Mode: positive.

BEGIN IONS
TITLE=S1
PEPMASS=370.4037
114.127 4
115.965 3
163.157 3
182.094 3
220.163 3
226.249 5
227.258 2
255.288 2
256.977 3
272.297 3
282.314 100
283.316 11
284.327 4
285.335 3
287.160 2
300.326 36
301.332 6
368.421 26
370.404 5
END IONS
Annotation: Tentative composition C24H52NO+. A better scan would help confirm this. Retention time: 11.3 min.

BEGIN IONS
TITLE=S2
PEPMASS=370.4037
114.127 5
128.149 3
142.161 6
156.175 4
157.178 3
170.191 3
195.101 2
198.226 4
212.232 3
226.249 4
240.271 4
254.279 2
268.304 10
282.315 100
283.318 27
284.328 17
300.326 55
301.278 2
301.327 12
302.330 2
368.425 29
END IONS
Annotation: Tentative composition C24H52NO+. A better scan would help confirm this. Estimated probability 0.83. Retention time: 11.3 min.
Assigned peaks: 300.326: C19H42NO+; 282.315: C19H40N+; 240.271: C16H34N+; 156.175: C10H22N+; 142.161: C9H20N+; 114.127: C7H16N+

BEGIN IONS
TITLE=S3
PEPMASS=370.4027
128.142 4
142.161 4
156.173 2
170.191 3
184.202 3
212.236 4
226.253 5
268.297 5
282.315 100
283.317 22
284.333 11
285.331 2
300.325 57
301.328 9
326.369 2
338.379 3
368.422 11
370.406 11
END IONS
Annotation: Tentative composition C24H52NO+. A better scan would help confirm this. Retention time: 11.4 min.

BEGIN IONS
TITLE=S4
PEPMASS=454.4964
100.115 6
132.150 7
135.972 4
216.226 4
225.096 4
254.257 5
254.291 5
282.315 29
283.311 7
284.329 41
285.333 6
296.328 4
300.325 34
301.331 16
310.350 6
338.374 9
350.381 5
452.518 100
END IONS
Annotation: Tentative composition C30H64NO+. A better scan would help confirm this. Retention time: 11.4 min.

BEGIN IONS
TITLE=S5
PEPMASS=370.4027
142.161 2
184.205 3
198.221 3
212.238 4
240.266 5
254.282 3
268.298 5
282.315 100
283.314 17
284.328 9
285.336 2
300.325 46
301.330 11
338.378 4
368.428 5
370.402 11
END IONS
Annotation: Tentative composition C24H52NO+. A better scan would help confirm this. Estimated probability 0.86. Retention time: 11.4 min.
Assigned peaks: 370.402: C24H52NO+ (precursor); 338.378: C23H48N+; 282.315: C19H40N+

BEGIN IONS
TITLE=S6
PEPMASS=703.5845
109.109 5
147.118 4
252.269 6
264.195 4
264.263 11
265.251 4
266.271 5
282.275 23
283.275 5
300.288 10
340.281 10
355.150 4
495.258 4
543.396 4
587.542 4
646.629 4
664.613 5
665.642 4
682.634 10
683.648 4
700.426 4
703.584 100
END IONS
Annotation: Tentative composition C39H79N2O8+. A better scan would help confirm this. Retention time: 11.5 min.

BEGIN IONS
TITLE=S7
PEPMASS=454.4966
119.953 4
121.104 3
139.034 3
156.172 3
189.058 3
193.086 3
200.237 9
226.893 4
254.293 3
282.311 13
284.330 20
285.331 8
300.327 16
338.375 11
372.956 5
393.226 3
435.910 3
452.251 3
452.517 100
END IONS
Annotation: Tentative composition C30H64NO+. A better scan would help confirm this. Much of the strong signal is not assigned to this ion. Retention time: 11.5 min.

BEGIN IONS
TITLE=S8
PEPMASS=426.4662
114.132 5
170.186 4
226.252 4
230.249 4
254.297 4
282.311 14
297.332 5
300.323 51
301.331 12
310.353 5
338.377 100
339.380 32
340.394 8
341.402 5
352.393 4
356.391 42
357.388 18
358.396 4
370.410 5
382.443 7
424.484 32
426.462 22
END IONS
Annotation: Tentative composition C28H60NO+. A better scan would help confirm this. Retention time: 11.7 min.

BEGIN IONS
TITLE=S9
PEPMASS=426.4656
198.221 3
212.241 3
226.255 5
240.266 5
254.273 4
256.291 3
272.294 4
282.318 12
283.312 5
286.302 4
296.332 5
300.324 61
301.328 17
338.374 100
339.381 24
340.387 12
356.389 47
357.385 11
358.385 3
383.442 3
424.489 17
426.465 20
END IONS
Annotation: Tentative composition C28H60NO+. A better scan would help confirm this. Much of the strong signal is not assigned to this ion. Retention time: 11.7 min.

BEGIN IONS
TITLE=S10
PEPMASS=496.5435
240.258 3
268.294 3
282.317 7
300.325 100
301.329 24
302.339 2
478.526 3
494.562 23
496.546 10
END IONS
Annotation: Tentative composition C33H70NO+. A better scan would help confirm this. Retention time: 11.7 min.

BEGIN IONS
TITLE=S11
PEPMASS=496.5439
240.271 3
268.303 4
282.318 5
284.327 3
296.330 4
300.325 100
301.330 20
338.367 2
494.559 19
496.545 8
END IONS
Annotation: Tentative composition C33H70NO+. A better scan would help confirm this. Retention time: 11.7 min.

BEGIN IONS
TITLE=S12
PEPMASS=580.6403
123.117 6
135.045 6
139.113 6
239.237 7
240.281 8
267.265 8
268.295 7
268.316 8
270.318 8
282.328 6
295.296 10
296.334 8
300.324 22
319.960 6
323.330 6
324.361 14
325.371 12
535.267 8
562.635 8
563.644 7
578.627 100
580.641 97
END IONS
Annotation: Tentative composition C39H82NO+. A better scan would help confirm this. Retention time: 11.8 min.

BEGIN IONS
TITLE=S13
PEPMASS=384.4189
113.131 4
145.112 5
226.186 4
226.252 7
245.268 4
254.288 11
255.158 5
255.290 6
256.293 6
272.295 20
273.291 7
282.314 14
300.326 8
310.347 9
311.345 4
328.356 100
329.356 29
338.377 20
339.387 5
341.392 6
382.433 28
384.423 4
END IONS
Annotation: Ion formula C25H54NO+; adduct and structure open. A better scan would help confirm this. Retention time: 12.0 min.

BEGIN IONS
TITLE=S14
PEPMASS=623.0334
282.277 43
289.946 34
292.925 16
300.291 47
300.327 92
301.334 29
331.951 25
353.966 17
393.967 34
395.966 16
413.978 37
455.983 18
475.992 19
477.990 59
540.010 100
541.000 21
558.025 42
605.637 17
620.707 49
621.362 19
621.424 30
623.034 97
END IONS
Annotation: No annotation. Retention time: 12.0 min.

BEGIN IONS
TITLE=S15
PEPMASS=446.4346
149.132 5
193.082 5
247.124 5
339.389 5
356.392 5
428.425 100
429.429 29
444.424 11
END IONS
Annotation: Tentative composition C30H56NO+. Estimated probability 0.85. Retention time: 12.0 min.
Assigned peaks: 428.425: C30H54N+; 356.392: C23H50NO+
Chance of each structure for C30H55NO [M+H]+: 18-(2-isocyanoundecoxy)octadeca-6,9-diene, [C-]#[N+]C(CCCCCCCCC)COCCCCCCCCC=CCC=CCCCCC, p=14%; something else, p=86%

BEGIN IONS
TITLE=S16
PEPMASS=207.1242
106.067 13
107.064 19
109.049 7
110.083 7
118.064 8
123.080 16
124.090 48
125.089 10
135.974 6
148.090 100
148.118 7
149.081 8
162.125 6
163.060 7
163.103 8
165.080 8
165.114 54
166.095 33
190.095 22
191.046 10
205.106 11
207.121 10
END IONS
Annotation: Tentative composition C10H15N4O+. Retention time: 12.2 min.

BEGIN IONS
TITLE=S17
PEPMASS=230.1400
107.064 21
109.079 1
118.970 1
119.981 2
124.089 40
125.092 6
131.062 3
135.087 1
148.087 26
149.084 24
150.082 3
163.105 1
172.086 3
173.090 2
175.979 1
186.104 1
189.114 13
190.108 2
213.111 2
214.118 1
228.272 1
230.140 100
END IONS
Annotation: Ion formula C12H16N5+; adduct and structure open. A better scan would help confirm this. Retention time: 12.3 min.

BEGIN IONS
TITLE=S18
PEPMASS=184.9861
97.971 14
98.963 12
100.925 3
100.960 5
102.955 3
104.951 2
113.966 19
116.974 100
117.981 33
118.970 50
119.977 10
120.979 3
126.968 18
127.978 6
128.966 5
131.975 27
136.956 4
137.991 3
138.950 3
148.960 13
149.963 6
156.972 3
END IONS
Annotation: Likely inorganic or metal-containing ion. Estimated probability 0.80. Retention time: 12.4 min.

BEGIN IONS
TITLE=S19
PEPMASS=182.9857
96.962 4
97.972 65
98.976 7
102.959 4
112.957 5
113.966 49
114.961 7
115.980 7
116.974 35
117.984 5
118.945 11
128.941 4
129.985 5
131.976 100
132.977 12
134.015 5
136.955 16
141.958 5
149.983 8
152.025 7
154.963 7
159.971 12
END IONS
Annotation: Likely inorganic or metal-containing ion. Estimated probability 0.80. Retention time: 12.6 min.

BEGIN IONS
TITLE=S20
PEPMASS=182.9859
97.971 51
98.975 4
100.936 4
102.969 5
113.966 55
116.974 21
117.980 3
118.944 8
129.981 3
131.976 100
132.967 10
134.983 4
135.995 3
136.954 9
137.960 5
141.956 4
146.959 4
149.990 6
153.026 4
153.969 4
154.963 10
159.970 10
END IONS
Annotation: Likely inorganic or metal-containing ion. Estimated probability 0.80. Retention time: 12.7 min.

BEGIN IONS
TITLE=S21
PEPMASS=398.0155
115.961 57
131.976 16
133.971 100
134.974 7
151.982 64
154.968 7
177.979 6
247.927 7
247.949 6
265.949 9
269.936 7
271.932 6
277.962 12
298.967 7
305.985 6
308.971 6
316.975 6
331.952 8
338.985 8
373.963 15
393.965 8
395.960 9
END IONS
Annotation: Likely inorganic or metal-containing ion. Estimated probability 0.80. Retention time: 12.9 min.

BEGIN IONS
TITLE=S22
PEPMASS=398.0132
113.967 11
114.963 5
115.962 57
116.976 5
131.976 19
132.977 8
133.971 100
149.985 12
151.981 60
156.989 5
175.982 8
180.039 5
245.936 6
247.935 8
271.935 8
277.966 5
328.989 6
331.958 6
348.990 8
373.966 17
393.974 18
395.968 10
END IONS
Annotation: Likely inorganic or metal-containing ion. Estimated probability 0.80. Retention time: 12.9 min.

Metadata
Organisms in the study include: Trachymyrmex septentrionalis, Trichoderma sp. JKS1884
Mass spectrometer: maXis
Run details: treatment: untreated (dry); extract: dichloromethane:methanol 2:1; time: day 4; material: fungus garden
Title: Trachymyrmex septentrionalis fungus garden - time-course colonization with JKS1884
